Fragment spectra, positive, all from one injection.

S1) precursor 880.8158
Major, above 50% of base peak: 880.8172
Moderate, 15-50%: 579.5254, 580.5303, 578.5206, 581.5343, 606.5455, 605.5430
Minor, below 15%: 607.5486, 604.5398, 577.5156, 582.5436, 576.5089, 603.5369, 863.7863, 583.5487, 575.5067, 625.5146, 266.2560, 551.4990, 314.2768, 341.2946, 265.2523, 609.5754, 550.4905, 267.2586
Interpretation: Best ion formula, uncertain: C55H108NO6+. The selected precursor is its M+2 isotope peak. RT = 10.6 min

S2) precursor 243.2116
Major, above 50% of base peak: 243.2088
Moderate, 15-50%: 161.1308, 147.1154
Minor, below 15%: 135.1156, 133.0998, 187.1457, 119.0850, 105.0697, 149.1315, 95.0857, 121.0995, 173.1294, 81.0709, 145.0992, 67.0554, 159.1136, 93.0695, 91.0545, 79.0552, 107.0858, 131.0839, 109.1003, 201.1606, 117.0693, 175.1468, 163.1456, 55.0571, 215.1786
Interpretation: The ion is C18H27+. This scan alone may not settle the call. RT = 10.7 min

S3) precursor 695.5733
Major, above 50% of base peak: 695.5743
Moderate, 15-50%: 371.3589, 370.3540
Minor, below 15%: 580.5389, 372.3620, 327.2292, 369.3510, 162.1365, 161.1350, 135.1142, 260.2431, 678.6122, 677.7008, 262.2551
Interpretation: Best ion formula, uncertain: C47H76NaO2+. RT = 10.7 min

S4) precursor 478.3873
Major, above 50% of base peak: 88.1125 [C5H14N+]
Moderate, 15-50%: 478.3937 [C29H52NO4+ (precursor)]
Minor, below 15%: 337.2730 [C21H37O3+], 443.2665, 88.0758, 167.9941
Interpretation: Best ion formula, uncertain: C29H52NO4+. RT = 10.8 min

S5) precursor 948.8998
Major, above 50% of base peak: 948.8929 [C60H118NO6+ (precursor)]
Minor, below 15%: 100.1118, 88.1128, 580.5383, 579.5332 [C37H71O4+], 888.7500, 88.0764, 577.5176 [C37H69O4+], 899.7944, 945.8352, 603.5363, 931.9226
Interpretation: Best ion formula, uncertain: C60H118NO6+. Class: Glycerolipids. This scan alone may not settle the call. RT = 10.9 min

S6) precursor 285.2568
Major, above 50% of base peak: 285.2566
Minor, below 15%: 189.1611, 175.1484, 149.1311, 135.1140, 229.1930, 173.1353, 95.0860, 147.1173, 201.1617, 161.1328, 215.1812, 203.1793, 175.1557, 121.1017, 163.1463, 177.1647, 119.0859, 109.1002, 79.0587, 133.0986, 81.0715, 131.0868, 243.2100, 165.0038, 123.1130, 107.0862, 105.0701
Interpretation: The ion is C21H33+. RT = 11.0 min

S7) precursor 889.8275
Major, above 50% of base peak: 889.8170 [C57H109O6+ (precursor)]
Moderate, 15-50%: 605.5493 [C39H73O4+]
Minor, below 15%: 607.5670 [C39H75O4+], 885.7841, 590.5576, 633.5781 [C41H77O4+], 577.5161 [C37H69O4+], 601.5200, 566.5667, 602.5209, 590.5232, 871.7300, 592.5750, 265.2559, 829.6790, 341.3026 [C21H41O3+], 589.5535 [C39H73O3+], 886.9378, 591.5681 [C39H75O3+], 579.5458, 871.8046 [C57H107O5+], 607.5890, 604.5388, 872.8013, 589.5229 [C38H69O4+], 592.5353, 615.5521, 594.5881
Interpretation: Ion C57H109O6+, likely [M+H]+ of C57H108O6; structure open. Class: Glycerolipids. RT = 11.1 min

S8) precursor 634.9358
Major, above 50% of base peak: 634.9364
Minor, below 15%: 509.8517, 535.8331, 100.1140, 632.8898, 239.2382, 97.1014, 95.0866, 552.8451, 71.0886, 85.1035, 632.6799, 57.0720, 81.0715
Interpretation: Reads as inorganic or metal-containing ion. RT = 11.1 min

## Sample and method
Study design: Serum lipidomics of patients with secondary progressive multiple sclerosis (SPMS) compared with benign multiple sclerosis (BMS). The aim is to find lipid biomarkers that distinguish SPMS from BMS. Pooled plasma, lipid standards and experiment pool runs serve as controls.
Preparation in this study: Serum lipid extraction.
Run type: pooled QC
Method: LC-QTOF positive mode
Study: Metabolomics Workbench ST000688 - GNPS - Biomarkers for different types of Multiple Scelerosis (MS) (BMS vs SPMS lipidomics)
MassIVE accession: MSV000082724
